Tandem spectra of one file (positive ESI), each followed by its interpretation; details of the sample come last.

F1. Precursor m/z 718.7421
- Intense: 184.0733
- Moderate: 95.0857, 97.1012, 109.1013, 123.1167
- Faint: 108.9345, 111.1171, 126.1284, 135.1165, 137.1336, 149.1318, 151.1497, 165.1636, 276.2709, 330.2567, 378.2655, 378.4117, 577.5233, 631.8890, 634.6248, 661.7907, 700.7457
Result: Small ions: 137.1336 C10H17+, 123.1167 C9H15+, 111.1171 C8H15+, 109.1013 C8H13+, 97.1012 C7H13+, 95.0857 C7H11+. Elutes at 4165 s.

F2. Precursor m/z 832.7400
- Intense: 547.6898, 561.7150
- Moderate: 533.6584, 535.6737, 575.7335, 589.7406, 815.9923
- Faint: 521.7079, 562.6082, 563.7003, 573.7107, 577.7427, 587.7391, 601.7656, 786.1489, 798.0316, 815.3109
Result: Composition C52H98NO6+; not identified further. This scan alone may not settle the call. Elutes at 4172 s.

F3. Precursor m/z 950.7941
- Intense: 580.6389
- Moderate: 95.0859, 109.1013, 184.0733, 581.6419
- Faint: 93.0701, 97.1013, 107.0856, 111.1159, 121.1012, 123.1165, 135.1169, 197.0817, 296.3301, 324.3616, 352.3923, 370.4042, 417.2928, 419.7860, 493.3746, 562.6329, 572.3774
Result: Small ions: 121.1012 C9H13+, 109.1013 C8H13+, 97.1013 C7H13+, 95.0859 C7H11+. Elutes at 4178 s.

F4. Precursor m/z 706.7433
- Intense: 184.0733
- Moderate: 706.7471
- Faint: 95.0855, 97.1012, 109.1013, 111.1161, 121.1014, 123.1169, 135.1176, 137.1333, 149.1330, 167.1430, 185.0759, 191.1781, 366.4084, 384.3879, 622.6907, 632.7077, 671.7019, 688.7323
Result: Small ions: 123.1169 C9H15+, 109.1013 C8H13+, 95.0855 C7H11+. Elutes at 4182 s.

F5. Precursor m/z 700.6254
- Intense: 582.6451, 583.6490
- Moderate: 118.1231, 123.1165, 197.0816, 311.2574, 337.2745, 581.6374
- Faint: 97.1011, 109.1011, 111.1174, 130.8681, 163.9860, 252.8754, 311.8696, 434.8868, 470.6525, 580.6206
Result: Small ions: 123.1165 C9H15+, 118.1231 C6H16NO+, 111.1174 C8H15+, 109.1011 C8H13+, 97.1011 C7H13+. Elutes at 4183 s.

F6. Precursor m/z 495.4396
- Intense: 95.0857 [C7H11+], 109.1013 [C8H13+], 495.4411 [precursor]
- Moderate: 97.1014 [C7H13+], 111.1170 [C8H15+], 123.1169 [C9H15+], 137.1326 [C10H17+], 183.1744 [C12H23O+], 211.2056 [C14H27O+]
- Faint: 151.1480 [C11H19+], 165.1638 [C12H21+], 193.1949 [C14H25+], 239.2375 [C16H31O+], 439.2040
Result: Ion formula probably C31H59O4+. Elutes at 4188 s.

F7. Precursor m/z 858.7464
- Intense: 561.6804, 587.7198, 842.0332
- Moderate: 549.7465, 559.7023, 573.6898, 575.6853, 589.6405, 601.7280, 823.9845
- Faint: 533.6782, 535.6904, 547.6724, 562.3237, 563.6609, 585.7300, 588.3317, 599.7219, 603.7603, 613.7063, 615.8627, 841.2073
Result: Composition C54H100NO6+; not identified further. This scan alone may not settle the call. Elutes at 4189 s.

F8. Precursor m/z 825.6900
- Intense: 825.6942 [precursor]
- Moderate: 95.0857 [C7H11+], 97.1013 [C7H13+], 109.1013 [C8H13+], 121.1014 [C9H13+], 123.1170 [C9H15+], 135.1169 [C10H15+], 237.2215 [C16H29O+], 521.4568, 543.4384, 549.4875, 571.4700, 575.5035, 597.4855 [C37H66NaO4+]
- Faint: 107.0856 [C8H11+], 111.1170 [C8H15+], 137.1327 [C10H17+], 149.1323 [C11H17+], 211.2061 [C14H27O+], 265.2525 [C18H33O+], 547.4725, 569.4556 [C35H62NaO4+]
Result: Ion C51H94NaO6+, likely [M+Na]+ of C51H94O6; structure open. Confidence 0.89. Elutes at 4191 s.

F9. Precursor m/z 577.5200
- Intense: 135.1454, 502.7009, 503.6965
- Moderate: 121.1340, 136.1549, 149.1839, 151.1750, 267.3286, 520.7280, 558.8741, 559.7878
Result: Composition C37H69O4+; not identified further. This scan alone may not settle the call. Elutes at 4195 s.

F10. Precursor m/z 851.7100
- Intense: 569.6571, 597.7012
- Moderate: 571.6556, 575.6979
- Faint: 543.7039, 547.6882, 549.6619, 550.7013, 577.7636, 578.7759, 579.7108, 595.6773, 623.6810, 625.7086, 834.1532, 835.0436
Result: Composition C53H96NaO6+; not identified further. This scan alone may not settle the call. Elutes at 4200 s.

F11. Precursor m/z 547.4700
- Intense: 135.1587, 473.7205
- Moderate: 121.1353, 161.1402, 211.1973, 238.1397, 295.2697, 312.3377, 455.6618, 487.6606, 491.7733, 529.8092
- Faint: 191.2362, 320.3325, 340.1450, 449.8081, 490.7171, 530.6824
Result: Ion formula probably C35H63O4+. This scan alone may not settle the call. Elutes at 4203 s.

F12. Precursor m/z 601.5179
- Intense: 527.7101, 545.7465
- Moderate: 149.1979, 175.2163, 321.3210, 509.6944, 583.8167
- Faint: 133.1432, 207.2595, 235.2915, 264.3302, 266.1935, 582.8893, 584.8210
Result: Ion formula probably C39H69O4+. This scan alone may not settle the call. Elutes at 4210 s.

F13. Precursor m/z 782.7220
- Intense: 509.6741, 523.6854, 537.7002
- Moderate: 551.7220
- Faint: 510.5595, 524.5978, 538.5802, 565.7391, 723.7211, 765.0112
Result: Composition C48H96NO6+; not identified further. This scan alone may not settle the call. Elutes at 4210 s.

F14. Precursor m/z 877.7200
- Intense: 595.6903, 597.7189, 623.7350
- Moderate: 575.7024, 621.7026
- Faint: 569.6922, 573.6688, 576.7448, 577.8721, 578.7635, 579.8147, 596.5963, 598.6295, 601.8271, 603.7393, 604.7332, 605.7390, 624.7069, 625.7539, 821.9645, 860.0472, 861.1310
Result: Composition C55H98NaO6+; not identified further. This scan alone may not settle the call. Elutes at 4212 s.

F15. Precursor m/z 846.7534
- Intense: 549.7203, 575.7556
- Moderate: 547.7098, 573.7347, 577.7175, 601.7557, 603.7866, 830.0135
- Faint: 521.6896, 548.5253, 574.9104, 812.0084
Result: Ion formula probably C53H100NO6+. Elutes at 4214 s.

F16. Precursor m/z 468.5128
- Intense: 338.3782 [C23H48N+], 356.3889 [C23H50NO+], 468.5139 [precursor]
- Moderate: 340.3937 [C23H50N+]
- Faint: 272.2947 [C17H38NO+], 282.3154 [C19H40N+], 324.3621, 339.3860, 412.4514 [C27H58NO+], 424.4873 [C29H62N+]
Result: Ion C31H66NO+, likely [M]+ of C31H66NO; structure open. Confidence 0.85. Elutes at 4218 s.

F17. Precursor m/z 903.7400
- Intense: 903.7401 [precursor]
- Moderate: 93.0699 [C7H9+], 95.0857 [C7H11+], 97.1012 [C7H13+], 109.1012 [C8H13+], 121.1011 [C9H13+], 123.1169 [C9H15+], 135.1168 [C10H15+], 149.1324 [C11H17+], 599.5040, 601.5178, 621.4839, 623.5004
- Faint: 107.0856 [C8H11+], 111.1169 [C8H15+], 119.0855 [C9H11+], 133.1011 [C10H13+], 137.1323 [C10H17+], 161.1327 [C12H17+], 265.2528 [C18H33O+], 575.5026, 627.5337
Result: Ion C57H100NaO6+, likely [M+Na]+ of C57H100O6; structure open. This scan alone may not settle the call. Confidence 0.91. Elutes at 4222 s.

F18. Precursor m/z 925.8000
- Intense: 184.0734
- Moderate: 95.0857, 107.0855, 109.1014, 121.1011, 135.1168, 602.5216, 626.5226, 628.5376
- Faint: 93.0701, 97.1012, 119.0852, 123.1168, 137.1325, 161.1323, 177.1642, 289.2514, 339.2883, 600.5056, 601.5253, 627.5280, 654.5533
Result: Small ions: 161.1323 C12H17+, 137.1325 C10H17+, 135.1168 C10H15+, 123.1168 C9H15+, 121.1011 C9H13+, 119.0852 C9H11+, 109.1014 C8H13+, 107.0855 C8H11+, 97.1012 C7H13+, 95.0857 C7H11+, 93.0701 C7H9+. Elutes at 4224 s.

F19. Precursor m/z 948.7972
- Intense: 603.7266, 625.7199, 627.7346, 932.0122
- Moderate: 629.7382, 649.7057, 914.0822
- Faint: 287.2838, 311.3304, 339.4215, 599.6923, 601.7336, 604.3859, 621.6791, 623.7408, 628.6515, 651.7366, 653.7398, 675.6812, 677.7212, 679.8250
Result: Ion formula probably C61H106NO6+. Elutes at 4228 s.

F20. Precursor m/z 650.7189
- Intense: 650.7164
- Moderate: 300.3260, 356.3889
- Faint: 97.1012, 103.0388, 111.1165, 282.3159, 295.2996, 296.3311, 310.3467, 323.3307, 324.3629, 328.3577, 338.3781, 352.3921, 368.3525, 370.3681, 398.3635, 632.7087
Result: Candidate ion formulas, none certain: C44H92NO+, score 0.72. The first would be C44H91NO as [M+H]+. Assuming C44H92NO+: assigned ions: 632.7087 C44H90N+, 356.3889 C23H50NO+, 352.3921 C24H50N+, 338.3781 C23H48N+, 328.3577 C21H46NO+, 323.3307 C22H43O+, 310.3467 C21H44N+, 300.3260 C19H42NO+, 296.3311 C20H42N+, 295.2996 C20H39O+, 282.3159 C19H40N+, 97.1012 C7H13+. Elutes at 4228 s.

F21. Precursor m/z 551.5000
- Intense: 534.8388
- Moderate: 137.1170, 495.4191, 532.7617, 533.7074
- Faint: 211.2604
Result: Ion formula probably C35H67O4+. This scan alone may not settle the call. Elutes at 4230 s.

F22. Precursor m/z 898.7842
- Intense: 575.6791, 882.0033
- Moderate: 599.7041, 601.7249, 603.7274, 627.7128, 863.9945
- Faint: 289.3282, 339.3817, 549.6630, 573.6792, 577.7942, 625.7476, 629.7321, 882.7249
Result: Ion formula probably C57H104NO6+. Elutes at 4231 s.

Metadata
Source: Homo sapiens
Mass spectrometer: LTQ Orbitrap Velos
Run details: treatment: icMERS-CoV infection; time: 36 h; method: lipidomics LC-MS/MS positive mode, HSS T3 column, LTQ Orbitrap Velos; material: primary human airway epithelial cells
Title: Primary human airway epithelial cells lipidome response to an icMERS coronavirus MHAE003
